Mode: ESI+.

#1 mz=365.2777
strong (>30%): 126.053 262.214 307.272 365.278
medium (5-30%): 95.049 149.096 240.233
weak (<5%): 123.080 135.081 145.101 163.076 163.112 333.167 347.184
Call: [M+Na]+ of C19H38N2O3; probably Lauramidopropyl betaine, CCCCCCCCCCCC(=O)NCCC[N+](C)(C)CC(=O)[O-] or a near isomer. Likely class: Carboxylic acids and derivatives. Confidence 0.90. RT = 8.6 min.
Candidates for C19H38N2O3 [M+Na]+, with the chance of each: Lauramidopropyl betaine, CCCCCCCCCCCC(=O)NCCC[N+](C)(C)CC(=O)[O-] (0.90); none of these (0.10)
Assigned peaks: 95.049 = C6H7O+; 123.080 = C8H11O+; 126.053 = C4H9NNaO2+; 135.081 = C9H11O+; 145.101 = C11H13+; 149.096 = C10H13O+; 163.076 = C10H11O2+; 163.112 = C11H15O+; 240.233 = C15H30NO+ (C4H8NNaO2 lost); 262.214 = C15H29NNaO+ (C4H9NO2 lost); 307.272 = C17H36N2NaO+ (C2H2O2 lost); 365.278 = precursor

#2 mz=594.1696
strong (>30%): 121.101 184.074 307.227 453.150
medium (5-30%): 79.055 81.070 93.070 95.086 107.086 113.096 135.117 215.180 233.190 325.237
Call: Neutral losses: C2H8NO4P to 453.150. Fragments with one fitting formula: 135.117 C10H15+, 121.101 C9H13+, 113.096 C7H13O+, 107.086 C8H11+, 95.086 C7H11+, 93.070 C7H9+, 81.070 C6H9+, 79.055 C6H7+. RT = 8.7 min

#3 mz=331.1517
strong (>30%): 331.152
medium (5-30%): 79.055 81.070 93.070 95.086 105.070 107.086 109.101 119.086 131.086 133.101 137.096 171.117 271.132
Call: Best ion formula, uncertain: C17H24NaO5+. Confidence 0.81. RT = 8.8 min.
Assigned peaks: 79.055 = C6H7+; 81.070 = C6H9+; 93.070 = C7H9+; 95.086 = C7H11+; 105.070 = C8H9+; 107.086 = C8H11+; 109.101 = C8H13+; 119.086 = C9H11+; 131.086 = C10H11+; 133.101 = C10H13+ (C7H11NaO5 lost); 137.096 = C9H13O+ (C8H11NaO4 lost); 171.117 = C13H15+ (C4H9NaO5 lost); 271.132 = C15H20NaO3+ (C2H4O2 lost); 331.152 = precursor

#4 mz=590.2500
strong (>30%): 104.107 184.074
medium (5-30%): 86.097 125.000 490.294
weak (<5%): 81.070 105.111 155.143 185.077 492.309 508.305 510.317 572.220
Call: Fragments with one fitting formula: 104.107 C5H14NO+, 86.097 C5H12N+. Possible markers: 104.107 (choline). RT = 8.9 min

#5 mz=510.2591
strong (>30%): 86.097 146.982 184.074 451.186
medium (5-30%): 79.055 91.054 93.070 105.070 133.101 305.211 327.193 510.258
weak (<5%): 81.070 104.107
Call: Best ion formula, uncertain: C24H42NNaO7P+. Another ion of the same compound would help confirm this. Confidence 0.70. RT = 8.6 min.
Assigned peaks: 79.055 = C6H7+; 81.070 = C6H9+; 86.097 = C5H12N+; 91.054 = C7H7+; 93.070 = C7H9+; 104.107 = C5H14NO+; 105.070 = C8H9+; 133.101 = C10H13+; 146.982 = C2H5NaO4P+; 305.211 = C19H29O3+; 451.186 = C21H33NaO7P+ (C3H9N lost); 510.258 = precursor

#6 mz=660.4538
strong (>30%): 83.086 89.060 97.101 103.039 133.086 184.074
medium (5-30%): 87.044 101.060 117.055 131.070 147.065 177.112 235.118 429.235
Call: Tentative formulas, best first: C31H66NO13+, score 0.29. Fragments with one fitting formula: 147.065 C6H11O4+, 133.086 C6H13O3+, 131.070 C6H11O3+, 117.055 C5H9O3+, 103.039 C4H7O3+, 101.060 C5H9O2+, 97.101 C7H13+, 89.060 C4H9O2+, 87.044 C4H7O2+, 83.086 C6H11+. Possible markers: 133.086 (polyethylene glycol unit), 89.060 (polyethylene glycol unit). RT = 8.6 min

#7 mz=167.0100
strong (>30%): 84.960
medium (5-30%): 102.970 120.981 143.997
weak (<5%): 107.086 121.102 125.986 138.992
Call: Probably not a sample metabolite as such: calcium adduct ion, CaC3H8N2O2Na+. Confidence 0.86. RT = 8.7 min

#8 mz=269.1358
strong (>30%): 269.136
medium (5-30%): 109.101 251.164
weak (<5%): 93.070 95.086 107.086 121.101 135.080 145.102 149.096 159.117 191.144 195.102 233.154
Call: Fragments with one fitting formula: 159.117 C12H15+, 145.102 C11H13+, 109.101 C8H13+, 107.086 C8H11+, 95.086 C7H11+, 93.070 C7H9+. RT = 8.8 min

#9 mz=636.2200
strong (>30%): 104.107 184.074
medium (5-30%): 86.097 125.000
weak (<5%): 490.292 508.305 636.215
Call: Fragments with one fitting formula: 104.107 C5H14NO+, 86.097 C5H12N+. Possible markers: 104.107 (choline). RT = 8.5 min

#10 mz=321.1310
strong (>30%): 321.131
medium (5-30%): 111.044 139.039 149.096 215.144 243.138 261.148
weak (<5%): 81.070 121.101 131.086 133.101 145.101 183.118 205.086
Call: C15H22NaO6+; most likely C15H22O6 as [M+Na]+. No structure assigned. Confidence 0.94. RT = 8.6 min.
Assigned peaks: 81.070 = C6H9+; 111.044 = C6H7O2+; 121.101 = C9H13+; 131.086 = C10H11+ (C5H11NaO6 lost); 133.101 = C10H13+ (C5H9NaO6 lost); 139.039 = C7H7O3+ (C8H15NaO3 lost); 145.101 = C11H13+ (C4H9NaO6 lost); 149.096 = C10H13O+ (C5H9NaO5 lost); 183.118 = C14H15+ (CH7NaO6 lost); 205.086 = C12H13O3+ (C3H9NaO3 lost); 321.131 = precursor

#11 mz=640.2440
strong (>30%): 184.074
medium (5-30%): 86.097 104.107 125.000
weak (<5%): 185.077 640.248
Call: Fragments with one fitting formula: 104.107 C5H14NO+, 86.097 C5H12N+. Possible markers: 104.107 (choline). RT = 8.9 min

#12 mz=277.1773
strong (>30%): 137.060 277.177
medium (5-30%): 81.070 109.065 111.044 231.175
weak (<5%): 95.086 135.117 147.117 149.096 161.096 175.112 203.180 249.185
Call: Best ion formula, uncertain: C15H26NaO3+. A better scan would help confirm this. Confidence 0.67. RT = 8.9 min.
Assigned peaks: 81.070 = C6H9+ (C9H17NaO3 lost); 95.086 = C7H11+ (C8H15NaO3 lost); 109.065 = C7H9O+ (C8H17NaO2 lost); 111.044 = C6H7O2+ (C9H19NaO lost); 135.117 = C10H15+ (C5H11NaO3 lost); 137.060 = C8H9O2+ (C7H17NaO lost); 147.117 = C11H15+ (C4H11NaO3 lost); 149.096 = C10H13O+ (C5H13NaO2 lost); 175.112 = C12H15O+ (C3H11NaO2 lost); 203.180 = C15H23+ (H3NaO3 lost); 277.177 = precursor

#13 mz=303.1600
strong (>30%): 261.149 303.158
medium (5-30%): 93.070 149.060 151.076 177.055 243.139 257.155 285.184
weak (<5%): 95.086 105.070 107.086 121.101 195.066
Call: Tentative formulas, best first: C18H23O4+, score 0.88. Assuming C18H23O4+: fragment formulas: 261.149 C16H21O3+, 243.139 C16H19O2+, 195.066 C10H11O4+, 177.055 C10H9O3+, 151.076 C9H11O2+, 149.060 C9H9O2+, 121.101 C9H13+, 107.086 C8H11+, 105.070 C8H9+, 95.086 C7H11+, 93.070 C7H9+. Neutral losses: C2H2O to 261.149, CH2O2 to 257.155, C2H4O2 to 243.139. RT = 8.6 min

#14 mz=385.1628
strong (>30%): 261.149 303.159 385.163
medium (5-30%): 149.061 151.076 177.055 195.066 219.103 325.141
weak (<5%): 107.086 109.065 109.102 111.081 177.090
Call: C20H26NaO6+; most likely C20H26O6 as [M+Na]+. No structure assigned. Confidence 0.76. RT = 8.6 min.
Assigned peaks: 149.061 = C9H9O2+; 151.076 = C9H11O2+; 177.055 = C10H9O3+; 195.066 = C10H11O4+ (C10H15NaO2 lost); 219.103 = C13H15O3+ (C7H11NaO3 lost); 261.149 = C16H21O3+ (C4H5NaO3 lost); 303.159 = C18H23O4+ (C2H3NaO2 lost); 325.141 = C18H22NaO4+ (C2H4O2 lost); 385.163 = precursor

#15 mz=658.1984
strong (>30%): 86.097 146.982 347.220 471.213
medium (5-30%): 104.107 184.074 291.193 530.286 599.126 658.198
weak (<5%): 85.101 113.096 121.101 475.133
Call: Neutral losses: C3H9N to 599.126. Fragments with one fitting formula: 104.107 C5H14NO+, 86.097 C5H12N+. RT = 8.7 min

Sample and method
Sample origin: Pseudo-nitzschia subpacifica
Instrument: Q-Exactive
Extract: unfiltered
Material: culture dissolved organic matter
Title: Pseudonitzschia Metabolomes
Repository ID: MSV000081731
